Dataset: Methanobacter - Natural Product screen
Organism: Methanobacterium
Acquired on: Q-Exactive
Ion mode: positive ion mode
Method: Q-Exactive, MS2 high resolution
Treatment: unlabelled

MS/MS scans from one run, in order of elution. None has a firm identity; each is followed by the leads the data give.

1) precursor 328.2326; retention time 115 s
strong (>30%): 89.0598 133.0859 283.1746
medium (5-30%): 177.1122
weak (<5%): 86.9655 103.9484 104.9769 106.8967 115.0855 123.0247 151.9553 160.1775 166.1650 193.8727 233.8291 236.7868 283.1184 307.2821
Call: Tentatively CCOCCOCCOCCOCCOCCOCCO (C14H30O7, [M+NH4]+). Estimated probability 0.61.
Chance of each structure for C14H30O7 [M+NH4]+: CCOCCOCCOCCOCCOCCOCCO, p=61%; not listed, p=39%

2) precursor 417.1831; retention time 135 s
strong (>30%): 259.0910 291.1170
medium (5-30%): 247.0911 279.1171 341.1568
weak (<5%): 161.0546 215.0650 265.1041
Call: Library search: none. Ranked ion formulas (unconfirmed): C22H29N2O4S+ (97% of fragment height). Top candidate: [M+H]+ of C22H28N2O4S.

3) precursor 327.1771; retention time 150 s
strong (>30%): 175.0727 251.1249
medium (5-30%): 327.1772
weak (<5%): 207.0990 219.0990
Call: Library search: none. No confident formula.

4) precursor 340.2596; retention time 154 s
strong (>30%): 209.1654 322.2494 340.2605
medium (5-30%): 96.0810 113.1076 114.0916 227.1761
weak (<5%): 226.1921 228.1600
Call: Likely O=C1CCCCCNC(=O)CCCCCNC(=O)CCCCCN1 (C18H33N3O3, [M+H]+). Estimated probability 0.75.
Chance of each structure for C18H33N3O3 [M+H]+: O=C1CCCCCNC(=O)CCCCCNC(=O)CCCCCN1, p=75%; not listed, p=25%

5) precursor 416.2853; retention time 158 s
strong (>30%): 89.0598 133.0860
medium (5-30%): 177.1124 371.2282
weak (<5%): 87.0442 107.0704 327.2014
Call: Likely formula C18H38O9 ([M+NH4]+, ion C18H42NO9+). Likely class: Organooxygen compounds. Estimated probability 0.83.
Chance of each structure for C18H38O9 [M+NH4]+: 3,6,9,12,15,18,21,24-octaoxahexacosan-1-ol, CCOCCOCCOCCOCCOCCOCCOCCOCCO, p=41%; not listed, p=59%

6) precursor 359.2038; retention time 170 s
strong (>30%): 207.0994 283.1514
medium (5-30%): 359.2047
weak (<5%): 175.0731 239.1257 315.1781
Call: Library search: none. No confident formula.

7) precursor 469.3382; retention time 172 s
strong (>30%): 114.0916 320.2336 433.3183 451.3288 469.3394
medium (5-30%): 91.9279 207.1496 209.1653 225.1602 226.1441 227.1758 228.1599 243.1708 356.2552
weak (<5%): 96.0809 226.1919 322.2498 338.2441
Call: Likely formula C24H44N4O5 ([M+H]+, ion C24H45N4O5+). Estimated probability 0.90.
Chance of each structure for C24H44N4O5 [M+H]+: O=C1CCCCCNC(=O)CCCCCNC(=O)CCCC(O)CNC(=O)CCCCCN1 (in silico), p=11%; O=C1CCCCCNC(=O)CCCCCNC(=O)CCC(O)CCNC(=O)CCCCCN1 (in silico), p=3%; not listed, p=86%

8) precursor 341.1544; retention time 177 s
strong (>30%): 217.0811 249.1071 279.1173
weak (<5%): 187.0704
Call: Likely formula C11H22N6O5 ([M+Na]+, ion C11H22N6NaO5+). Estimated probability 0.77.
Chance of each structure for C11H22N6O5 [M+Na]+: COCNc1nc(N(CO)COC)nc(N(CO)COC)n1, p=20%; COCN(CO)c1nc(NCO)nc(N(COC)COC)n1, p=17%; not listed, p=63%
